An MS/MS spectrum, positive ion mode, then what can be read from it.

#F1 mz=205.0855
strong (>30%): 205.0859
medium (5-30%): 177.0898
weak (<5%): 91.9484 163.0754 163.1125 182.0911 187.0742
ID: Best ion formula, uncertain: C12H13O3+. RT 23.9 min.
Peak assignments: 163.0754 = C10H11O2+ (loss of C2H2O) | 177.0898 = C11H13O2+ (loss of CO) | 187.0742 = C12H11O2+ (loss of H2O) | 205.0859 = C12H13O3+ (precursor)

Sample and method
Sample origin: Homo sapiens
Mass spectrometer: LTQ Velos ETD
Sample metadata: clinical group: reference population, no known metabolic disease; method: LC-MS/MS lipidomics, positive mode; material: cerebrospinal fluid
Data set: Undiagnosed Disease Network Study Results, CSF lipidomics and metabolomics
